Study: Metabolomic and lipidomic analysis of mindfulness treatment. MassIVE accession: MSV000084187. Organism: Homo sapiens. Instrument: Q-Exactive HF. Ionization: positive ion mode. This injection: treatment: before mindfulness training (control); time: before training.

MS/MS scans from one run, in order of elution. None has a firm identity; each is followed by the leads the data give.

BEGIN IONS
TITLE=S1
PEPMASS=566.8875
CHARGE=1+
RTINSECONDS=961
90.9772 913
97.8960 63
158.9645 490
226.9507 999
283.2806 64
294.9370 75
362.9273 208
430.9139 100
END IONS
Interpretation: Likely inorganic or metal-containing ion.

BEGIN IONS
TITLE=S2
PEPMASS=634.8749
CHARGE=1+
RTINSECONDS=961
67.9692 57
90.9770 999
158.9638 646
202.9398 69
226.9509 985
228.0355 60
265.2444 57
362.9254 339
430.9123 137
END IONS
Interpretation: Likely inorganic or metal-containing ion.

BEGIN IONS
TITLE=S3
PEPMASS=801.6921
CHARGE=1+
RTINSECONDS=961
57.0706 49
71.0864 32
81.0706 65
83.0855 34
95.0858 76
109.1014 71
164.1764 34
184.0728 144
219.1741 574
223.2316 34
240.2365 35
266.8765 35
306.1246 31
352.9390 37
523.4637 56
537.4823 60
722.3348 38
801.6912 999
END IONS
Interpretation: Low-mass fragments fit 109.1014 C8H13+, 95.0858 C7H11+, 83.0855 C6H11+, 81.0706 C6H9+, 71.0864 C5H11+, 57.0706 C4H9+.

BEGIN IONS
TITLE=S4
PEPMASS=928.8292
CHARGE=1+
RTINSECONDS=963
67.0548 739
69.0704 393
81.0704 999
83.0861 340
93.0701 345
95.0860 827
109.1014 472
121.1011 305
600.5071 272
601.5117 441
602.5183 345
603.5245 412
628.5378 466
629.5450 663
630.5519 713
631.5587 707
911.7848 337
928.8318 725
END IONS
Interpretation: Ion formula probably C59H110NO6+.
Fragment ions: m/z 67.0548 C5H7+; m/z 69.0704 C5H9+; m/z 81.0704 C6H9+; m/z 83.0861 C6H11+; m/z 93.0701 C7H9+; m/z 95.0860 C7H11+; m/z 109.1014 C8H13+; m/z 121.1011 C9H13+; m/z 602.5183 C38H68NO4+; m/z 603.5245 C38H69NO4+•; m/z 928.8318 C59H110NO6+ precursor

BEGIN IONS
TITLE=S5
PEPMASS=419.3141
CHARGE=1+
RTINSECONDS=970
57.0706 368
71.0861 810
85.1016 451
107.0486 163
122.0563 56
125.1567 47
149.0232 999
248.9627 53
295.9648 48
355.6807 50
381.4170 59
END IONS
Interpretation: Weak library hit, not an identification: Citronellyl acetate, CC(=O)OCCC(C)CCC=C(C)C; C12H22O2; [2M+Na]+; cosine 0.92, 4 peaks. Candidate ion formulas, none certain: C26H43O4+ (score 0.87, explains 72%). Top candidate: [M+H]+ of C26H42O4. If C26H43O4+: main product ions: 149.0232 C8H5O3+, 107.0486 C7H7O+, 85.1016 C6H13+, 71.0861 C5H11+, 57.0706 C4H9+.

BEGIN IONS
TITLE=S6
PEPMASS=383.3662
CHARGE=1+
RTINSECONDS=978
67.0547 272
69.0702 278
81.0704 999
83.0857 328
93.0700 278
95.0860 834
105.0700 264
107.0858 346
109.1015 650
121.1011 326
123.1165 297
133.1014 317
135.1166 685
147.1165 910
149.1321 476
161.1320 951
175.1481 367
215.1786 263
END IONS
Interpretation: Low-mass fragments fit 149.1321 C11H17+, 147.1165 C11H15+, 135.1166 C10H15+, 133.1014 C10H13+, 123.1165 C9H15+, 121.1011 C9H13+, 109.1015 C8H13+, 107.0858 C8H11+, 105.0700 C8H9+, 95.0860 C7H11+, 93.0700 C7H9+, 83.0857 C6H11+, 81.0704 C6H9+, 69.0702 C5H9+, 67.0547 C5H7+.

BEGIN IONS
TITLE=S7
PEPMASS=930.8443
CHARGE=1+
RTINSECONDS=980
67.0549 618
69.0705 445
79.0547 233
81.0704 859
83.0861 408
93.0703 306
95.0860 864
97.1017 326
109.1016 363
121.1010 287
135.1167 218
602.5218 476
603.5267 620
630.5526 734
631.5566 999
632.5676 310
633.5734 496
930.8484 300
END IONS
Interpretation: Ion formula probably C59H112NO6+.
Fragment ions: m/z 67.0549 C5H7+; m/z 69.0705 C5H9+; m/z 79.0547 C6H7+; m/z 81.0704 C6H9+; m/z 83.0861 C6H11+; m/z 93.0703 C7H9+; m/z 95.0860 C7H11+; m/z 97.1017 C7H13+; m/z 109.1016 C8H13+; m/z 121.1010 C9H13+; m/z 135.1167 C10H15+; m/z 603.5267 C38H69NO4+•; m/z 631.5566 C40H73NO4+•; m/z 633.5734 C40H75NO4+•; m/z 930.8484 C59H112NO6+ precursor

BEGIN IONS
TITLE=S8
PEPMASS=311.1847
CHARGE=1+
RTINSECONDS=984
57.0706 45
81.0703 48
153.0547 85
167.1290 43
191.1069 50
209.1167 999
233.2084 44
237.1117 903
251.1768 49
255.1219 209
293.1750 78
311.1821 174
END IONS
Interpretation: Likely formula C17H26O5 ([M+H]+, ion C17H27O5+).
Fragment ions: m/z 57.0706 C4H9+; m/z 81.0703 C6H9+; m/z 153.0547 C8H9O3+; m/z 191.1069 C12H15O2+; m/z 209.1167 C12H17O3+; m/z 237.1117 C13H17O4+ (loss of C4H10O); m/z 293.1750 C17H25O4+ (loss of H2O)

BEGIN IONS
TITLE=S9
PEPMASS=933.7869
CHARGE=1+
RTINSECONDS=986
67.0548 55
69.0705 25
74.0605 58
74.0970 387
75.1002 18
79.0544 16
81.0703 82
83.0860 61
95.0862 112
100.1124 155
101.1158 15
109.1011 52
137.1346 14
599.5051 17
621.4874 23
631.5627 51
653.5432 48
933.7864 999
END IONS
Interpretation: Composition C59H106NaO6+; not identified further. This ion alone may not settle the call.

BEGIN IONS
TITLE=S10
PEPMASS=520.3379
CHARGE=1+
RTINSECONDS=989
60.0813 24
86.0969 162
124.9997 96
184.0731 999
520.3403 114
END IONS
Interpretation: Likely the lipid LPC 18:2 (C26H50NO7P, [M+H]+).
Fragment ions: m/z 86.0969 C5H12N+; m/z 124.9997 C2H6O4P+; m/z 184.0731 C5H15NO4P+; m/z 520.3403 C26H51NO7P+ precursor

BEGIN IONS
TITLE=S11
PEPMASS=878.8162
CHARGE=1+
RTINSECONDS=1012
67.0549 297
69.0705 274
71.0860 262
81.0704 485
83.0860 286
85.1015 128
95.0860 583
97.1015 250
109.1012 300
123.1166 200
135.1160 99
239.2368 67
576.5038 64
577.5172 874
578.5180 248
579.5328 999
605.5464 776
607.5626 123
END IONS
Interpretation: Composition C55H108NO6+; not identified further. Class: Glycerolipids.
Fragment ions: m/z 67.0549 C5H7+; m/z 69.0705 C5H9+; m/z 71.0860 C5H11+; m/z 81.0704 C6H9+; m/z 83.0860 C6H11+; m/z 85.1015 C6H13+; m/z 95.0860 C7H11+; m/z 97.1015 C7H13+; m/z 109.1012 C8H13+; m/z 123.1166 C9H15+; m/z 239.2368 C16H31O+

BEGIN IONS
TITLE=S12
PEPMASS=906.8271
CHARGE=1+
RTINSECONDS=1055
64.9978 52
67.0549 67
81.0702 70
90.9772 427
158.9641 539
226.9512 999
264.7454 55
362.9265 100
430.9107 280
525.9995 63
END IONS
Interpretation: Low-mass fragments fit 81.0702 C6H9+, 67.0549 C5H7+.

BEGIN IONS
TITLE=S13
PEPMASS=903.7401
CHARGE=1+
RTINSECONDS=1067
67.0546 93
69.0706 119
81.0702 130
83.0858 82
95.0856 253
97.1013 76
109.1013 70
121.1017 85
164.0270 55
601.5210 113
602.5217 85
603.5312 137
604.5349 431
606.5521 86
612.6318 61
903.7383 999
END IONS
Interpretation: Ion formula probably C57H100NaO6+.
Fragment ions: m/z 67.0546 C5H7+; m/z 69.0706 C5H9+; m/z 81.0702 C6H9+; m/z 83.0858 C6H11+; m/z 95.0856 C7H11+; m/z 97.1013 C7H13+; m/z 109.1013 C8H13+; m/z 121.1017 C9H13+; m/z 603.5312 C37H72NaO4+; m/z 903.7383 C57H100NaO6+ precursor

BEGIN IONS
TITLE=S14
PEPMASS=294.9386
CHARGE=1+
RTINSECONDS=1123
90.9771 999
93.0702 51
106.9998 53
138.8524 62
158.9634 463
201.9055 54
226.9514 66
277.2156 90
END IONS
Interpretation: Likely inorganic or metal-containing ion.

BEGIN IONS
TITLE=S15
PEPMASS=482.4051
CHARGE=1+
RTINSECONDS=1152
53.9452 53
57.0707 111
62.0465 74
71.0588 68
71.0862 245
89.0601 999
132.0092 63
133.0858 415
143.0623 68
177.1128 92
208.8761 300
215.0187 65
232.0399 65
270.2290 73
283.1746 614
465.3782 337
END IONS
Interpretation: Likely formula C25H52O7 ([M+NH4]+, ion C25H56NO7+). Class: Organooxygen compounds.
Fragment ions: m/z 57.0707 C4H9+; m/z 71.0862 C5H11+; m/z 283.1746 C12H27O7+; m/z 465.3782 C25H53O7+ (loss of NH3)
Ranked candidates for C25H52O7 [M+NH4]+: CCCCCCCCCCCCCOCCOCCOCCOCCOCCOCCO 0.28; CCCCCCCCCCCC(C)OCCOCCOCCOCCOCCOCCO (in silico) 0.06; none of these 0.66

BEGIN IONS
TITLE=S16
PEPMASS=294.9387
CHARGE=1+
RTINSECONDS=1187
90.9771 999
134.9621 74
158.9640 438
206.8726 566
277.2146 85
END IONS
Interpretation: Likely inorganic or metal-containing ion.

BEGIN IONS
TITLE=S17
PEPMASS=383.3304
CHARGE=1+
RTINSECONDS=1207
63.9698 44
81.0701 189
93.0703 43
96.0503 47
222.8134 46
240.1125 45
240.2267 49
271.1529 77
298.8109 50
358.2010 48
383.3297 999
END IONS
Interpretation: Ion formula probably C27H43O+.

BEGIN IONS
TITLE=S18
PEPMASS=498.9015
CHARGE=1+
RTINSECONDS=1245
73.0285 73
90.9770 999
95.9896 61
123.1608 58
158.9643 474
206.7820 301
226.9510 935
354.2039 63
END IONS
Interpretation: Probably not a sample metabolite as such: salt cluster ion, C7H3O10F6Na6+.

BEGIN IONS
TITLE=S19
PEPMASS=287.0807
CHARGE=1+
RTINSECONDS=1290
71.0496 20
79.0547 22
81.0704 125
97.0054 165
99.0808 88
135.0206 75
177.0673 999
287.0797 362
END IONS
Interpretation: Tentatively CCC1(COP(C)(=O)OC)COP(C)(=O)OC1 or a related isomer (C9H20O6P2, [M+H]+). Class: Organooxygen compounds.
Fragment ions: m/z 81.0704 C6H9+; m/z 97.0054 CH6O3P+; m/z 99.0808 C6H11O+; m/z 135.0206 C4H8O3P+; m/z 177.0673 C7H14O3P+; m/z 287.0797 C9H21O6P2+ precursor
Ranked candidates for C9H20O6P2 [M+H]+: CCC1(COP(C)(=O)OC)COP(C)(=O)OC1 0.46; none of these 0.54
